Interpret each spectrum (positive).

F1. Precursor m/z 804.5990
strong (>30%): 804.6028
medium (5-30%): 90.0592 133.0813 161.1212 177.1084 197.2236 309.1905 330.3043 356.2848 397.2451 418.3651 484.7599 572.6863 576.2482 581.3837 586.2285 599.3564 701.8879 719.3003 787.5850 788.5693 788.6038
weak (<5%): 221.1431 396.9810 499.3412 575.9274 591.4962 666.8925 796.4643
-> Ion formula probably C40H86NO14+. A better scan would help confirm this. RT = 11.5 min

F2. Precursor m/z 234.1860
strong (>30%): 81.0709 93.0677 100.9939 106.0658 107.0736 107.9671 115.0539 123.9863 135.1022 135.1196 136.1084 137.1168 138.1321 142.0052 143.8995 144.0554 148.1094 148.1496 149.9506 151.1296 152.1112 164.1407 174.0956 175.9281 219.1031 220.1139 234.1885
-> Ion formula probably C15H24NO+. RT = 7.2 min

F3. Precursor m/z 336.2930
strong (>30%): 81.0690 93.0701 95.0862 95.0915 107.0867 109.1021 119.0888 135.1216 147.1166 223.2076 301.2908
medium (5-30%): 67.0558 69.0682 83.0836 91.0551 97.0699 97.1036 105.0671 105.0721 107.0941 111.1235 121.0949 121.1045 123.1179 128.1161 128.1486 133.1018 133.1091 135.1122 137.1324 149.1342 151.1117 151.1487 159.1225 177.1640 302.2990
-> Ion formula probably C21H38NO2+. RT = 10.5 min

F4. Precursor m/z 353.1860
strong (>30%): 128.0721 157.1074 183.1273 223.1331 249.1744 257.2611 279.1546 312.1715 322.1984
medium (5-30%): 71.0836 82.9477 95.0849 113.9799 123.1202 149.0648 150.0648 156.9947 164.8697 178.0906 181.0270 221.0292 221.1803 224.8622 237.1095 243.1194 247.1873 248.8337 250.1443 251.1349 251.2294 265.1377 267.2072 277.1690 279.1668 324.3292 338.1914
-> Ion formula probably C21H25N2O3+. A better scan would help confirm this. Some main peaks are unassigned, so the spectrum may be mixed. RT = 9.3 min

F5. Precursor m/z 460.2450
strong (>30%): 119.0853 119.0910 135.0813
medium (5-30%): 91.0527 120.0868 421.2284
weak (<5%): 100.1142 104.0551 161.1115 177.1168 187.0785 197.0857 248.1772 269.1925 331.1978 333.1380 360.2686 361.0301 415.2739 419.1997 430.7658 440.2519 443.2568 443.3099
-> Ion formula probably C25H30N7O2+. RT = 8.0 min.
Peak formulas, by exact mass: 91.0527 C7H7+; 119.0853 C9H11+; 135.0813 C9H11O+

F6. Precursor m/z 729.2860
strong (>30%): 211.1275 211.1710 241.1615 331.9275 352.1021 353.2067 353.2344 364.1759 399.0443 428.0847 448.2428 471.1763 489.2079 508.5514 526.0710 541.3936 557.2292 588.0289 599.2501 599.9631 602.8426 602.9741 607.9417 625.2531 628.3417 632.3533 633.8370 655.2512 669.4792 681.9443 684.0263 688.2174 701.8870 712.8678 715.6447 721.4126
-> The ion is C32H50NaO17+. This ion alone may not settle the call. RT = 7.7 min

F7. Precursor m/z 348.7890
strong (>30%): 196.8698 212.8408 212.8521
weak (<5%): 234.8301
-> Reads as inorganic or metal-containing ion. RT = 0.4 min

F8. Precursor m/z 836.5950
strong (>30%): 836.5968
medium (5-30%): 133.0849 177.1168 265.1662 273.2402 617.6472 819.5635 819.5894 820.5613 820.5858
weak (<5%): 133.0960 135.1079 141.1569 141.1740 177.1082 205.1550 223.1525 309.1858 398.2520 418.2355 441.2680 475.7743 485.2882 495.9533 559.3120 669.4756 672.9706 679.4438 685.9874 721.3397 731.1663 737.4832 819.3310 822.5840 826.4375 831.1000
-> The ion is C40H86NO16+. A better scan would help confirm this. RT = 9.7 min

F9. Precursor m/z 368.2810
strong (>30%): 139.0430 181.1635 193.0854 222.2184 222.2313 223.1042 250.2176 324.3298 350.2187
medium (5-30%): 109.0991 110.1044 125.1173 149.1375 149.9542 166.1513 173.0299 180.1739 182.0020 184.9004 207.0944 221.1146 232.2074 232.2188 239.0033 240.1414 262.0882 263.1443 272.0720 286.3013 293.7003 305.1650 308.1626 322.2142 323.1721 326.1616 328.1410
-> Ion formula probably C21H38NO4+. RT = 9.7 min

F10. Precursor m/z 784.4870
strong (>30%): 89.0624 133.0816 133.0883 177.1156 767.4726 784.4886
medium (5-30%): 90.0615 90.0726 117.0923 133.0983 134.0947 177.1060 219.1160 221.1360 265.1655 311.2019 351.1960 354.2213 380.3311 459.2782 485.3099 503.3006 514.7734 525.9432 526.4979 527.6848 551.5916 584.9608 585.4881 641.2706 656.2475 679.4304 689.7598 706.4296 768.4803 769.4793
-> Ion formula probably C34H74NO18+. Some main peaks are unassigned, so the spectrum may be mixed. RT = 5.0 min

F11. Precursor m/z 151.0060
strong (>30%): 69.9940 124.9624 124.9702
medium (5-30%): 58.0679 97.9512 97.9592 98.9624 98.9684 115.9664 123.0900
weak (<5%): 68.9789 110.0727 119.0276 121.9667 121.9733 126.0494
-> Reads as inorganic or metal-containing ion. A better scan would help confirm this. RT = 10.8 min

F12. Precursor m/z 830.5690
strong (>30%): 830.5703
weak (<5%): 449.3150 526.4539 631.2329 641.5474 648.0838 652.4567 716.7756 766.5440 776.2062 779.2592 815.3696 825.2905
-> Ion formula probably C48H81NO8P+. RT = 5.6 min

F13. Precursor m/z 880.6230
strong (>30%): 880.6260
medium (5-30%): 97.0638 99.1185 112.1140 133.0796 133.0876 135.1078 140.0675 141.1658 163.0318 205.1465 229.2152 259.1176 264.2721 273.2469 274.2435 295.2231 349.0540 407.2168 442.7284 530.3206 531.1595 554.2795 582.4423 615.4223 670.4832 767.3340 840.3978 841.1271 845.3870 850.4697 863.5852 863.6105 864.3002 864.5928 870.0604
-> The ion is C42H90NO17+. A better scan would help confirm this. RT = 9.7 min

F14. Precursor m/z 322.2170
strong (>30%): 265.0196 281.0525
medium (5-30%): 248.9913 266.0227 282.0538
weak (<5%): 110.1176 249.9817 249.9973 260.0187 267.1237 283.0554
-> Reads as siloxane background ion. RT = 11.0 min

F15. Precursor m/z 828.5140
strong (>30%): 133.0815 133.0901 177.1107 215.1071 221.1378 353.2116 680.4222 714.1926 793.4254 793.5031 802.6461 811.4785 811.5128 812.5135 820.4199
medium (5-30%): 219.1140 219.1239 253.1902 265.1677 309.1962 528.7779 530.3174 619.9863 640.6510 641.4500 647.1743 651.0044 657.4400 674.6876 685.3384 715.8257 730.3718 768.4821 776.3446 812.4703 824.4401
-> Ion formula probably C36H78NO19+. A better scan would help confirm this. RT = 5.1 min

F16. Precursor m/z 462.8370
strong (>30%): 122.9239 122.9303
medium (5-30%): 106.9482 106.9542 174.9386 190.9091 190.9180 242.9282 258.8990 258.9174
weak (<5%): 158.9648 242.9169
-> Reads as inorganic or metal-containing ion. RT = 0.4 min

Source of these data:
Source given for the study: cover crops
Preparation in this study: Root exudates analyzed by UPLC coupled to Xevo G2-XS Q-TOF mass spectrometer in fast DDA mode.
Material: root exudate
Project: CoverCrop RootExudates LCMS/MS DDA
